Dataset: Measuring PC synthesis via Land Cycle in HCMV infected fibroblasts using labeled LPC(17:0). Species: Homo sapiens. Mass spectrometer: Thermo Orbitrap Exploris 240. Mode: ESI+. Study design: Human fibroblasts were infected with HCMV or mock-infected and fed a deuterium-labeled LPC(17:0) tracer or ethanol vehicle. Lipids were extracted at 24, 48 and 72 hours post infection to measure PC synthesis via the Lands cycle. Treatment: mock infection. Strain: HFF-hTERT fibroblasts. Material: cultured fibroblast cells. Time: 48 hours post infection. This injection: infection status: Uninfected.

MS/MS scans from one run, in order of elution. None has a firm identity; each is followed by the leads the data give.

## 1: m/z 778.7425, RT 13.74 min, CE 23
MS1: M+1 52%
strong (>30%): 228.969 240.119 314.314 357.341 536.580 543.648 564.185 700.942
Tentative composition C53H96NO2+. A better scan would help confirm this. Some main peaks are unassigned, so the spectrum may be mixed.

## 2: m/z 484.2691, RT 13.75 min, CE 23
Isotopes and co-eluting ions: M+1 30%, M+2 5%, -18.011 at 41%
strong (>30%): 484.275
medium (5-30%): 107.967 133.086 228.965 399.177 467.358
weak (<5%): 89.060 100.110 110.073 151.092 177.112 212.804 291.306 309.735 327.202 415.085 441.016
Unknown.

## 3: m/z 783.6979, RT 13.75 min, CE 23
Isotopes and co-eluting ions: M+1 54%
strong (>30%): 783.697 [C53H92NaO2+ (precursor)]
medium (5-30%): 415.355 [C26H48NaO2+]
weak (<5%): 102.128 126.046 369.351
Tentative composition C53H92NaO2+. Another ion of the same compound would help confirm this. (p = 0.71)

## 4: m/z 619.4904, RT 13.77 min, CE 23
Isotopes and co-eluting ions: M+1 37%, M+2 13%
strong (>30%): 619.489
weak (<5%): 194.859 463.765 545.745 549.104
Tentative composition C36H68NaO6+. A better scan would help confirm this.

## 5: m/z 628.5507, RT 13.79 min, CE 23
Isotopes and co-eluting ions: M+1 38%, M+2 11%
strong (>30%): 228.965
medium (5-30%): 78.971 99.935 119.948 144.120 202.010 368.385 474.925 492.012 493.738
Reads as inorganic or metal-containing ion. (p = 0.65)

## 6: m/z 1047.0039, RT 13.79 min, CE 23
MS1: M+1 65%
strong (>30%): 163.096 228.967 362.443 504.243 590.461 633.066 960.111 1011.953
Tentative composition C67H132NO6+. Some main peaks are unassigned, so the spectrum may be mixed.

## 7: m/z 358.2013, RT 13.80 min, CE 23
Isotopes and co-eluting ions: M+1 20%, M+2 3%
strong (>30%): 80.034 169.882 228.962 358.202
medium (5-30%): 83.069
Tentative composition C21H28NO4+. A better scan would help confirm this.

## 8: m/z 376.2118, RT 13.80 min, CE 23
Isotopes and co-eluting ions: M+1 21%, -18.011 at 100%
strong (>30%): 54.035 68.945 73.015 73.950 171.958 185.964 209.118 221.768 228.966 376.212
Tentative composition C21H30NO5+. A better scan would help confirm this. Some main peaks are unassigned, so the spectrum may be mixed.
